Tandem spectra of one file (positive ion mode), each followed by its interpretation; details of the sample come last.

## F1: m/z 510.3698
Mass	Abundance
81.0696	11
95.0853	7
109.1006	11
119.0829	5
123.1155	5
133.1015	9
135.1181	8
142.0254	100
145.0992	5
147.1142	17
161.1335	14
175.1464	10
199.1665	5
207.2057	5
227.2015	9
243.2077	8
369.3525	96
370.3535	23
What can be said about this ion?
Likely CC(C)CCCC(C)C1CCC2C3CC=C4CC(OP(=O)(O)OCCN)CCC4(C)C3CCC12C or a close isomer (C29H52NO4P, [M+H]+). Likely class: Steroids and steroid derivatives. (p = 0.74). Retention time: 6.2 min.
Peaks:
m/z 369.3525 C27H45+
m/z 175.1464 C13H19+
m/z 142.0254 C2H9NO4P+
m/z 133.1015 C10H13+
m/z 123.1155 C9H15+
m/z 109.1006 C8H13+
m/z 95.0853 C7H11+
m/z 81.0696 C6H9+
Candidates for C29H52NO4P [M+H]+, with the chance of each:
CC(C)CCCC(C)C1CCC2C3CC=C4CC(OP(=O)(O)OCCN)CCC4(C)C3CCC12C 0.34
other 0.66

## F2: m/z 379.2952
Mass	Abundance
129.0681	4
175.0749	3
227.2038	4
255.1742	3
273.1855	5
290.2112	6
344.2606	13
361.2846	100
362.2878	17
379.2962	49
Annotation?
Likely formula C22H38N2O3 ([M+H]+, ion C22H39N2O3+). (p = 0.78). Retention time: 3.5 min.
Peaks:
m/z 379.2962 C22H39N2O3+ precursor
m/z 361.2846 C22H37N2O2+ (loss of H2O)
m/z 290.2112 C18H28NO2+ (loss of C4H11NO)

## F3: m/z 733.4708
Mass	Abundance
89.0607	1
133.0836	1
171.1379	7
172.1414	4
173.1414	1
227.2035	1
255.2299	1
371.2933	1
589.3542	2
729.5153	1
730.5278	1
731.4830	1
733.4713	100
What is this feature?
Likely formula C36H70O13 ([M+Na]+, ion C36H70NaO13+). (p = 0.88). Retention time: 5.1 min.
Peaks:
m/z 733.4713 C36H70NaO13+ precursor
m/z 589.3542 C28H54NaO11+
m/z 371.2933 C25H39O2+
m/z 255.2299 C16H31O2+
m/z 171.1379 C10H19O2+
Candidates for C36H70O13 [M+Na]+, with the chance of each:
CCCCCCCC(=O)OCCOCCOCCOCCOCCOCCOCCOCCOCCOCCOC(=O)CCCCCCC 0.26
CCCCC(CC)C(=O)OCCOCCOCCOCCOCCOCCOCCOCCOCCOCCOC(=O)C(CC)CCCC 0.24
CCCCCCCC(=O)OCCOCCOCCOCCOCCOCCOCCOCCOCCOCCOC(=O)C(CC)CCCC 0.11
other 0.39

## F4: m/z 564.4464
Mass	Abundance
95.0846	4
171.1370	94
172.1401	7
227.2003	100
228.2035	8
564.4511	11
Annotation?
Tentatively CCCCCCCCCCCC(=O)OCCOCCOCCOCCOCCOC(=O)CCCCCCC or a related isomer (C30H58O8, [M+NH4]+). (p = 0.52). Retention time: 6.9 min.
Peaks:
m/z 564.4511 C30H62NO8+ precursor
m/z 227.2003 C14H27O2+
m/z 171.1370 C10H19O2+
m/z 95.0846 C7H11+
Candidates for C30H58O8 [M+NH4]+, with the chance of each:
CCCCCCCCCCCC(=O)OCCOCCOCCOCCOCCOC(=O)CCCCCCC 0.41
CCCCCCCCCCCC(=O)OCCOCCOCCOCCOCCOC(=O)C(CC)CCCC 0.07
other 0.52

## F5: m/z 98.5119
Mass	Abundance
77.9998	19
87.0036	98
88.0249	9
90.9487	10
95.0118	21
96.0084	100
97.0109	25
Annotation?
No formula scored well. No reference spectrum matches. Retention time: 10.3 min.

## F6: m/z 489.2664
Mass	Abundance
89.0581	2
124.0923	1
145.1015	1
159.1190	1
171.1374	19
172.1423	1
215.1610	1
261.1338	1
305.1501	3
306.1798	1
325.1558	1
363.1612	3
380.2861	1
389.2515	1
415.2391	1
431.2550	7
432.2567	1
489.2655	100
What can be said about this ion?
Ion formula probably C22H42NaO10+. This scan alone may not settle the call. (p = 0.80). Retention time: 3.4 min.
Peaks:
m/z 489.2655 C22H42NaO10+ precursor
m/z 261.1338 C12H21O6+
m/z 171.1374 C10H19O2+
m/z 145.1015 C11H13+
Candidates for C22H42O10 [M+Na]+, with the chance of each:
CCCCCCCC(=O)OCCOCCOCCOCCOCCOCCOCC(=O)O 0.11
CCCCC(CC)C(=O)OCCOCCOCCOCCOCCOCCOCC(=O)O 0.05
other 0.84

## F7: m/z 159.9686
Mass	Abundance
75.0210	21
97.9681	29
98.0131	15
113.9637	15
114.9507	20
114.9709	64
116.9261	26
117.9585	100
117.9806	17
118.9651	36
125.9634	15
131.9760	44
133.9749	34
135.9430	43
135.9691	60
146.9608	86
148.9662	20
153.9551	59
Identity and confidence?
Reads as inorganic or metal-containing ion. (p = 0.80). Retention time: 12.8 min.

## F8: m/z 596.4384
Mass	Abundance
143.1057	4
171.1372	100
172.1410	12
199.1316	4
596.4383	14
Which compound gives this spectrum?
[M+NH4]+ of C30H58O10; best candidate, uncertain: CCCCCCCC(=O)OCCOCCOCCOCCOCCOCCOCCOC(=O)CCCCCCC. (p = 0.51). Retention time: 5.4 min.
Peaks:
m/z 596.4383 C30H62NO10+ precursor
m/z 199.1316 C11H19O3+
m/z 171.1372 C10H19O2+
m/z 143.1057 C8H15O2+
Candidates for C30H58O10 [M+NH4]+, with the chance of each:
CCCCCCCC(=O)OCCOCCOCCOCCOCCOCCOCCOC(=O)CCCCCCC 0.51
CCCCCCCCCC(=O)OCCOCCOCCOCCOCCOCCOCCOC(=O)CCCCC 0.22
CCCCCCCC(=O)OCCOCCOCCOCCOCCOCCOCCOC(=O)C(CC)CCCC 0.04
other 0.23

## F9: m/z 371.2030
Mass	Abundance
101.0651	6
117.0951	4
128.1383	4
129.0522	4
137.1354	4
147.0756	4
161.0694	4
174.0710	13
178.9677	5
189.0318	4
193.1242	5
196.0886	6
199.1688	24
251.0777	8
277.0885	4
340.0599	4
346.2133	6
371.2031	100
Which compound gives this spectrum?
By mass alone: 147.0756 C5H11N2O3+. No formula scored well. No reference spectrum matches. Retention time: 3.8 min.

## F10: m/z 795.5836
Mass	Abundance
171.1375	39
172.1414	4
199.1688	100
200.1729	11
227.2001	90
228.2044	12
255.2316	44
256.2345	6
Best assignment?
Tentatively CCCCCCCCCCCC(=O)OCCOCCOCCOCCOCCOCCOCCOCCOCCOCCOC(=O)CCCCCCCCC or a related isomer (C42H82O13, [M+H]+). (p = 0.68). Retention time: 6.7 min.
Peaks:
m/z 255.2316 C16H31O2+
m/z 227.2001 C14H27O2+
m/z 199.1688 C12H23O2+
m/z 171.1375 C10H19O2+
Candidates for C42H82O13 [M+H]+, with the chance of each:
CCCCCCCCCCCC(=O)OCCOCCOCCOCCOCCOCCOCCOCCOCCOCCOC(=O)CCCCCCCCC 0.68
other 0.32

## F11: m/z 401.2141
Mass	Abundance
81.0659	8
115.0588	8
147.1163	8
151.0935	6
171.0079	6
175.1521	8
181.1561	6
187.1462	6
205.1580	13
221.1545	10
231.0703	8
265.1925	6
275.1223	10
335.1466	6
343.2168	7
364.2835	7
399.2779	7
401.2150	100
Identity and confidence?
The ion is C18H34NaO8+. This scan alone may not settle the call. Retention time: 3.4 min.

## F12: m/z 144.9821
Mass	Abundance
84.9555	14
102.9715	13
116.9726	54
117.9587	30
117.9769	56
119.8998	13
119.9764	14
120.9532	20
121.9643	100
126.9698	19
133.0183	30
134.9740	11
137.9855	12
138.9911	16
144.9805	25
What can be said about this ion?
Reads as inorganic or metal-containing ion. (p = 0.80). Retention time: 12.8 min.

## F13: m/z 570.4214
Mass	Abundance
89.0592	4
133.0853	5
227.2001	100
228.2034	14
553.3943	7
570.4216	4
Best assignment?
Likely CCCCCCCCCCCC(=O)OCCOCCOCCOCCOCCOCCOCCOCCO or a close isomer (C28H56O10, [M+NH4]+). Likely class: Fatty Acyls. (p = 0.76). Retention time: 4.5 min.
Peaks:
m/z 570.4216 C28H60NO10+ precursor
m/z 553.3943 C28H57O10+ (loss of NH3)
m/z 227.2001 C14H27O2+
m/z 133.0853 C6H13O3+
Candidates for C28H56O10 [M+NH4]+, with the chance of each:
CCCCCCCCCCCC(=O)OCCOCCOCCOCCOCCOCCOCCOCCO 0.76
other 0.24

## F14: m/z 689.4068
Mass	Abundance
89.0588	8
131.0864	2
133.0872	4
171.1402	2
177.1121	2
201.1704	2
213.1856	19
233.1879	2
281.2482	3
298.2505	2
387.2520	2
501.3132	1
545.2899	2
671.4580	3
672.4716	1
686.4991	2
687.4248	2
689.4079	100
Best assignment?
By mass alone: 89.0588 C4H9O2+. Commonly read as 89.0588 (polyethylene glycol unit), though other structures fit. No formula scored well. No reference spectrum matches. Retention time: 4.1 min.

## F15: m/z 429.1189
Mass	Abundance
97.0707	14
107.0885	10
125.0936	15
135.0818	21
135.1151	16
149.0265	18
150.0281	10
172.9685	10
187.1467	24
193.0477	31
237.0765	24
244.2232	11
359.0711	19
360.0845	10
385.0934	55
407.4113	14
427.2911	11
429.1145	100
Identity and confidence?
Ion formula probably C22H21O9+. This scan alone may not settle the call. Retention time: 3.7 min.

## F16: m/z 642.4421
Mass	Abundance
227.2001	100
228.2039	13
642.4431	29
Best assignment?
Tentatively CCCCCCCCCCCC(=O)OCCOCCOCCOCCOCCOCCOCCOCCOCCC(=O)O or a related isomer (C31H60O12, [M+NH4]+). (p = 0.51). Retention time: 4.8 min.
Peaks:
m/z 642.4431 C31H64NO12+ precursor
m/z 227.2001 C14H27O2+
Candidates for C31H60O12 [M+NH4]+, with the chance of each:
CCCCCCCCCCCC(=O)OCCOCCOCCOCCOCCOCCOCCOCCOCCC(=O)O 0.30
CCCCCCCCCCCC(=O)OCCOCCOCCOCCOCCOCCOCCOCCOCC(=O)OC 0.18
other 0.52

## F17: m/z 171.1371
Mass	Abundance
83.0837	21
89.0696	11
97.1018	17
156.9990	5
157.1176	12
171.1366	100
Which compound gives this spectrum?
Ion formula probably C10H19O2+. May be an in-source fragment. Retention time: 3.4 min.

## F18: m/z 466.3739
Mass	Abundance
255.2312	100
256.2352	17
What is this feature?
Tentatively CCCCCCCCCCCCCC(=O)OCCOCCOCCOCCOCCO or a related isomer (C24H48O7, [M+NH4]+). Likely class: Fatty Acyls. (p = 0.67). Retention time: 5.3 min.
Peaks:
m/z 255.2312 C16H31O2+
Candidates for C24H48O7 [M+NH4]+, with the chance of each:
CCCCCCCCCCCCCC(=O)OCCOCCOCCOCCOCCO 0.67
other 0.33

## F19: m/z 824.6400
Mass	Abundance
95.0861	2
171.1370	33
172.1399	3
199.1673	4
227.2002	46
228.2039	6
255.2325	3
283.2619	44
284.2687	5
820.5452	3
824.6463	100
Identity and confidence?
Likely formula C44H86O12 ([M+NH4]+, ion C44H90NO12+). (p = 0.77). Retention time: 7.3 min.
Peaks:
m/z 824.6463 C44H90NO12+ precursor
m/z 283.2619 C18H35O2+
m/z 255.2325 C16H31O2+
m/z 227.2002 C14H27O2+
m/z 199.1673 C12H23O2+
m/z 171.1370 C10H19O2+
Candidates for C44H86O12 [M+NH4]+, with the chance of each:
CCCCCCCCCCCCCC(=O)OCCOCCOCCOCCOCCOCCOCCOCCOCCOC(=O)CCCCCCCCCCC (in silico) 0.19
other 0.81

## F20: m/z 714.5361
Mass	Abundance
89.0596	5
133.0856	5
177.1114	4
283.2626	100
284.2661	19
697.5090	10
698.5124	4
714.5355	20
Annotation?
Likely CCCCCCCCCCCCCCCC(=O)OCCOCCOCCOCCOCCOCCOCCOCCOCCOCCO or a close isomer (C36H72O12, [M+NH4]+). Likely class: Fatty Acyls. (p = 0.73). Retention time: 5.6 min.
Peaks:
m/z 714.5355 C36H76NO12+ precursor
m/z 697.5090 C36H73O12+ (loss of NH3)
m/z 283.2626 C18H35O2+
m/z 133.0856 C6H13O3+
m/z 89.0596 C4H9O2+
Candidates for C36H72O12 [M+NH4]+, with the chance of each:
CCCCCCCCCCCCCCCC(=O)OCCOCCOCCOCCOCCOCCOCCOCCOCCOCCO 0.73
other 0.27

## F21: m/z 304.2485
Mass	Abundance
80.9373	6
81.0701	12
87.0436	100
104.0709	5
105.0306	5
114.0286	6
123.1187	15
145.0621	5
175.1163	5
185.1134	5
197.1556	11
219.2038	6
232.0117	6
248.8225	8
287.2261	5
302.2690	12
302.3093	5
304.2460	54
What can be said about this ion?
Ion formula probably C16H34NO4+. (p = 0.89). Retention time: 3.5 min.
Peaks:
m/z 304.2460 C16H34NO4+ precursor
m/z 104.0709 C4H10NO2+
m/z 87.0436 C4H7O2+
m/z 81.0701 C6H9+

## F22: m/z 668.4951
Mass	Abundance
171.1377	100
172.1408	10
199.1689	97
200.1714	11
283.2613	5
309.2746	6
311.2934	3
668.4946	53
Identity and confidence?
[M+NH4]+ of C34H66O11; best candidate, uncertain: CCCCCCCCCC(=O)OCCOCCOCCOCCOCCOCCOCCOCCOC(=O)CCCCCCC. (p = 0.51). Retention time: 5.9 min.
Peaks:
m/z 668.4946 C34H70NO11+ precursor
m/z 283.2613 C18H35O2+
m/z 199.1689 C12H23O2+
m/z 171.1377 C10H19O2+
Candidates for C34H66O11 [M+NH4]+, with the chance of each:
CCCCCCCCCC(=O)OCCOCCOCCOCCOCCOCCOCCOCCOC(=O)CCCCCCC 0.51
CCCCCCCCCC(=O)OCCOCCOCCOCCOCCOCCOCCOCCOC(=O)C(CC)CCCC 0.18
other 0.31

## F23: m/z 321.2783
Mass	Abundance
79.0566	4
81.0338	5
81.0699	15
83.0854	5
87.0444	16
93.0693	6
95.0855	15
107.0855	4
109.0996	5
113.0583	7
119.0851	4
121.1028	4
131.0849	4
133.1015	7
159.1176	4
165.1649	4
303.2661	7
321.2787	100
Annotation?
A weak lead: FA 21:3, C21H36O2, [M+H]+. (p = 0.56). Retention time: 5.3 min.
Peaks:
m/z 321.2787 C21H37O2+ precursor
m/z 303.2661 C21H35O+ (loss of H2O)
m/z 133.1015 C10H13+
m/z 131.0849 C10H11+
m/z 119.0851 C9H11+
m/z 113.0583 C6H9O2+
m/z 107.0855 C8H11+
m/z 95.0855 C7H11+
m/z 93.0693 C7H9+
m/z 87.0444 C4H7O2+
m/z 83.0854 C6H11+
m/z 81.0699 C6H9+
m/z 81.0338 C5H5O+

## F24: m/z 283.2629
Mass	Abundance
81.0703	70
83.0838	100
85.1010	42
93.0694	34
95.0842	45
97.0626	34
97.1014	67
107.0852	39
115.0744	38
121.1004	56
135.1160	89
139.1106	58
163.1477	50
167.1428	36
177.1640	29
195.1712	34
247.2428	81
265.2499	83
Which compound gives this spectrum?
The ion is C18H35O2+. May be an in-source fragment. (p = 1.00). Retention time: 5.0 min.
Peaks:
m/z 265.2499 C18H33O+ (loss of H2O)
m/z 167.1428 C11H19O+
m/z 139.1106 C9H15O+
m/z 135.1160 C10H15+
m/z 121.1004 C9H13+
m/z 115.0744 C6H11O2+
m/z 107.0852 C8H11+
m/z 97.1014 C7H13+
m/z 95.0842 C7H11+
m/z 93.0694 C7H9+
m/z 85.1010 C6H13+
m/z 81.0703 C6H9+

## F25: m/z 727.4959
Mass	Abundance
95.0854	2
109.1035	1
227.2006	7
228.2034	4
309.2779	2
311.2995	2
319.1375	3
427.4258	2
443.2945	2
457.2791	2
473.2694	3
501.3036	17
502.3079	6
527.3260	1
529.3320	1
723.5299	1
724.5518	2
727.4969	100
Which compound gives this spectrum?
Ion formula probably C38H72NaO11+. This ion alone may not settle the call. (p = 0.50). Retention time: 7.5 min.
Peaks:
m/z 727.4969 C38H72NaO11+ precursor
m/z 473.2694 C22H42NaO9+
m/z 457.2791 C24H41O8+
m/z 443.2945 C22H44NaO7+
m/z 319.1375 C14H23O8+
m/z 309.2779 C20H37O2+
m/z 227.2006 C14H27O2+
m/z 95.0854 C7H11+

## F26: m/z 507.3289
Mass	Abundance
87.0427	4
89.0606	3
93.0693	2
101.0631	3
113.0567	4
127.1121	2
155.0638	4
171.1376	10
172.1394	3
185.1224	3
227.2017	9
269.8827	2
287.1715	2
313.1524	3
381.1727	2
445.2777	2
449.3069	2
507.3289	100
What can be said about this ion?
The ion is C27H48NaO7+. This scan alone may not settle the call. Retention time: 4.8 min.

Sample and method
Sample origin: Homo sapiens
MS platform: maXis
Extract: 90% ethanol
Material: feces (swab extract)
Data set: AMG 500 09202016
Keywords: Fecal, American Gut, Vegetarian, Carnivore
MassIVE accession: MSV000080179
